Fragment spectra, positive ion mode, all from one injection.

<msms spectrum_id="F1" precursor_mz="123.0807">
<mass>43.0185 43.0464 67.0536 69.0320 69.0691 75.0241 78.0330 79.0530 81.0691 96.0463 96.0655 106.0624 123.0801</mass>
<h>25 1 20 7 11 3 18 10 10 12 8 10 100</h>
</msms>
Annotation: Losses from the precursor: C2H2O to 81.0691. By mass alone: 81.0691 C6H9+, 67.0536 C5H7+. No formula scored well. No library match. RT 41.0 min.

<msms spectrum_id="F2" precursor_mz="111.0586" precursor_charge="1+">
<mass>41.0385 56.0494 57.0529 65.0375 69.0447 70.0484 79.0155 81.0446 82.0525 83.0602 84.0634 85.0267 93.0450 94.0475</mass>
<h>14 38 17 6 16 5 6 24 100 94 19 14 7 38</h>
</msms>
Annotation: No formula scored well. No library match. RT 39.4 min.

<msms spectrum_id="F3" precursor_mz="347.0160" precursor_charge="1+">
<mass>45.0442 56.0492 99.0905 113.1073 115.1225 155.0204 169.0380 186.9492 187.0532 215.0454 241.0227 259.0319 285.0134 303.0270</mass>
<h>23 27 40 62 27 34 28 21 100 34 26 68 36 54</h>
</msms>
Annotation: Losses from the precursor: CO2 to 303.0270. By mass alone: 115.1225 C6H15N2+, 113.1073 C6H13N2+, 56.0492 C3H6N+. No formula scored well. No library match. RT 41.7 min.

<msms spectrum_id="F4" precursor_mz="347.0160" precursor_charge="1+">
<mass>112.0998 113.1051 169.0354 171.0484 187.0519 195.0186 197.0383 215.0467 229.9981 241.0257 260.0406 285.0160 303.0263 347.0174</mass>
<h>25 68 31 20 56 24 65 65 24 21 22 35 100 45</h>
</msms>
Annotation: Losses from the precursor: CO2 to 303.0263. No formula scored well. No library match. RT 39.9 min.

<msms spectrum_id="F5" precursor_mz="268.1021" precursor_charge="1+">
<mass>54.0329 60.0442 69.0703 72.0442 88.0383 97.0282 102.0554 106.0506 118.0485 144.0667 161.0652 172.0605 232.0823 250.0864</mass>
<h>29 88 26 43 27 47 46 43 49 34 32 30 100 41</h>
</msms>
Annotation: Likely formula C9H17NO8 ([M+H]+, ion C9H18NO8+). RT 40.7 min.
Annotated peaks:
172.0605 C7H10NO4+ (loss of C2H8O4)
106.0506 C3H8NO3+
102.0554 C4H8NO2+
97.0282 C5H5O2+
88.0383 C3H6NO2+
72.0442 C3H6NO+
69.0703 C5H9+
60.0442 C2H6NO+
54.0329 C3H4N+
Possible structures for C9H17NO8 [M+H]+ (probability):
0.04 5-amino-4,6,7,8,9-pentahydroxy-2-oxononanoic acid, NC(C(O)CC(=O)C(=O)O)C(O)C(O)C(O)CO
0.04 N-(1-Deoxy-1-fructosyl)serine, O=C(O)C(CO)NCC1(O)OC(CO)C(O)C1O
0.03 miserotoxin, O=[N+]([O-])CCCOC1OC(CO)C(O)C(O)C1O
0.89 other

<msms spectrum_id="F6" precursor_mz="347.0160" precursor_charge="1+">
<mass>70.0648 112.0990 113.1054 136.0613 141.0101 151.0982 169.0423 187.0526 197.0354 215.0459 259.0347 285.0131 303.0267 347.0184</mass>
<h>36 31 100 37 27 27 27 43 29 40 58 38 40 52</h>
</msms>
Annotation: Losses from the precursor: CO2 to 303.0267. By mass alone: 136.0613 C5H6N5+, 70.0648 C4H8N+. Possible markers: 136.0613 (protonated adenine), 70.0648 (proline immonium). No formula scored well. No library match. RT 41.1 min.

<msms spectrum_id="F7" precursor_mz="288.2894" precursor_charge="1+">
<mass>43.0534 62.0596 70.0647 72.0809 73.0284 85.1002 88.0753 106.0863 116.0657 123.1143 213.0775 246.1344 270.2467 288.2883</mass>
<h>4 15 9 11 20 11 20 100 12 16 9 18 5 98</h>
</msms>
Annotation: Likely formula C17H37NO2 ([M+H]+, ion C17H38NO2+). RT 41.8 min.
Annotated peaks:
288.2883 precursor
106.0863 C4H12NO2+
88.0753 C4H10NO+
85.1002 C6H13+
73.0284 C3H5O2+
72.0809 C4H10N+
70.0647 C4H8N+
62.0596 C2H8NO+
43.0534 C3H7+
Possible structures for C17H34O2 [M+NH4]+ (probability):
0.07 FA 17:0, CCCCCCCCCCCCCCCCC(=O)O
0.06 Methyl hexadecanoate, CCCCCCCCCCCCCCCC(=O)OC
0.87 other

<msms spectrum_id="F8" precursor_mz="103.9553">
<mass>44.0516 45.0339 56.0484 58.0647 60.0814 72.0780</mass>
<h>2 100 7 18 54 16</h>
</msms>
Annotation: No formula scored well. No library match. RT 41.1 min.

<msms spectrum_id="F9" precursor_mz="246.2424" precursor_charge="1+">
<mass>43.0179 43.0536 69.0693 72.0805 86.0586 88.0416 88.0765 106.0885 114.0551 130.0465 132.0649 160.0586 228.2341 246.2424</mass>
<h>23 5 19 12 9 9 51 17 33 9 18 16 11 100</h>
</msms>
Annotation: The ion is C14H32NO2+. RT 41.8 min.

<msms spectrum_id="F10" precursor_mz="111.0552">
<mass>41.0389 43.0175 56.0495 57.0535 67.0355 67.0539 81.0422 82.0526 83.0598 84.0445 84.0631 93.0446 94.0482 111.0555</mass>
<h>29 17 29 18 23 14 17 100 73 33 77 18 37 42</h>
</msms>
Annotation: Best ion formula, uncertain: C5H7N2O+. This ion alone may not settle the call. RT 39.5 min.
Annotated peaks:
111.0555 precursor
93.0446 C5H5N2+ (loss of H2O)
84.0445 C4H6NO+ (loss of HCN)
83.0598 C4H7N2+ (loss of CO)
56.0495 C3H6N+ (loss of C2HNO)
43.0175 C2H3O+ (loss of C3H4N2)
41.0389 C3H5+ (loss of C2H2N2O)

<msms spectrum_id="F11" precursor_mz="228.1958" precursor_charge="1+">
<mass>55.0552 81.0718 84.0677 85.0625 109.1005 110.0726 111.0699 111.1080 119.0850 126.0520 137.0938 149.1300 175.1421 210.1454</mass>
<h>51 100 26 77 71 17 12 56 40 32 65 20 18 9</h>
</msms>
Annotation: The ion is C13H26NO2+. Much of the strong signal is not assigned to this ion. RT 40.8 min.

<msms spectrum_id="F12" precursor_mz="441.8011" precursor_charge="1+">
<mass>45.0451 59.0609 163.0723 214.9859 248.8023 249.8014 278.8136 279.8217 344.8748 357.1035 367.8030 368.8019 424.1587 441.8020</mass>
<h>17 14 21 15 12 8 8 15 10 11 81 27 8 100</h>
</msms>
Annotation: By mass alone: 59.0609 C2H7N2+. No formula scored well. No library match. RT 41.3 min.

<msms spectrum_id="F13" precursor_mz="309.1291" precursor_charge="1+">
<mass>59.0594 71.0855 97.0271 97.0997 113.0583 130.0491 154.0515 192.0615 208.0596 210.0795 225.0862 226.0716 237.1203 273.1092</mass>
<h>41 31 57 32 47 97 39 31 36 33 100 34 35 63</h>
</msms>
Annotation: Best ion formula, uncertain: C11H21N2O8+. This scan alone may not settle the call. RT 41.4 min.
Annotated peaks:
226.0716 C10H12NO5+ (loss of CH9NO3)
225.0862 C10H13N2O4+ (loss of CH8O4)
208.0596 C10H10NO4+
154.0515 C10H6N2+•
130.0491 C5H8NO3+
71.0855 C5H11+
59.0594 C2H7N2+

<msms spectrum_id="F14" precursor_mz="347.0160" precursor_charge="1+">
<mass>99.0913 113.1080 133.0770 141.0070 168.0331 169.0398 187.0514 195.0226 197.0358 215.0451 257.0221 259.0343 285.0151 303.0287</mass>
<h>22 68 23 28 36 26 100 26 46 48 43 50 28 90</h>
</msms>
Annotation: By mass alone: 99.0913 C5H11N2+. No formula scored well. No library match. RT 39.2 min.

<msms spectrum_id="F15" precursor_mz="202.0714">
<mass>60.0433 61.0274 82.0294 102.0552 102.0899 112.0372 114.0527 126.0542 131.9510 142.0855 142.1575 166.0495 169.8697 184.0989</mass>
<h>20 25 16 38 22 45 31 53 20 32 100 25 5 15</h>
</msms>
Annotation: Losses from the precursor: 2 H2O to 166.0495. By mass alone: 102.0552 C4H8NO2+. No formula scored well. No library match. RT 40.8 min.

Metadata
Organism: Homo sapiens
Mass spectrometer: 6545 Q-TOF LC/MS
Dose: 10 uL injection
Data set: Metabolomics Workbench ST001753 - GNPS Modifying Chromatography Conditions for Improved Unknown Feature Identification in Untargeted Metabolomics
